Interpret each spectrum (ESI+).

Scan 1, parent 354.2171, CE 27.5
	(105.034, 1000) (C7H5O+ benzoyl)
	(134.060, 73) (C8H8NO+ (piece *CNC(=O)c1ccccc1))
	(162.091, 901) (C10H12NO+ (piece *CCCNC(=O)c1ccccc1))
	(163.095, 22)
	(176.107, 71) (C11H14NO+ (piece *CCCCNC(=O)c1ccccc1))
	(354.217, 661) (C21H28N3O2+ precursor)
Call: [M+H]+ of C21H27N3O2, probably N-[4-(3-benzamidopropylamino)butyl]benzamide, O=C(NCCCCNCCCNC(=O)c1ccccc1)c1ccccc1. Confidence 0.71.
Structure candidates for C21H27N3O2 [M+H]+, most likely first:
- N-[4-(3-benzamidopropylamino)butyl]benzamide, O=C(NCCCCNCCCNC(=O)c1ccccc1)c1ccccc1 0.71
- not listed 0.29

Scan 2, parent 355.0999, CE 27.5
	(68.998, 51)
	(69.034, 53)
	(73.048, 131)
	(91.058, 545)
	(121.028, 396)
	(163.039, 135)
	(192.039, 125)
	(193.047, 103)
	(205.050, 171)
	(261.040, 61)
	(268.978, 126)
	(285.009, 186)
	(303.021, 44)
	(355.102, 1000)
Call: Losses from the precursor: C6H10O5 to 193.047.

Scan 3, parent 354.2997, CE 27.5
	(55.055, 192) (C4H7+)
	(60.045, 344) (C2H6NO+)
	(67.055, 190) (C5H7+)
	(69.071, 224) (C5H9+)
	(81.070, 222) (C6H9+)
	(83.086, 173) (C6H11+)
	(91.055, 80) (C7H7+)
	(95.086, 208) (C7H11+)
	(97.101, 114) (C7H13+)
	(109.102, 122) (C8H13+)
	(142.159, 121) (C9H20N+)
	(280.263, 126)
	(312.290, 180) (C19H38NO2+ (C2H2O lost))
	(354.300, 1000) (C21H40NO3+ precursor)
Call: Ion C21H40NO3+, likely [M+H]+ of C21H39NO3; structure open. Likely class: Fatty Acyls. Confidence 0.77.
Structure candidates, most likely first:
- methyl 10-acetamido-9-hydroxyoctadecanoate, CCCCCCCCC(NC(C)=O)C(O)CCCCCCCC(=O)OC as [M+H-H2O]+ 0.18
- CCCCCCCCC1N=C(C)OC1CCCCCCCC(=O)OC as [M+H]+ 0.08
- methyl 8-[(2S,3R)-1-acetyl-3-octylaziridin-2-yl]octanoate, CCCCCCCCC1C(CCCCCCCC(=O)OC)N1C(C)=O as [M+H]+ 0.07
- CCCCCCCCC1OC(C)=NC1CCCCCCCC(=O)OC as [M+H]+ 0.06
- not listed 0.61

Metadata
Species named by the depositors: Bombax ceiba
Instrument: Q Exactive
Project: Reference metabolome of Bombax ceiba, several tissues, redundant spectra removed
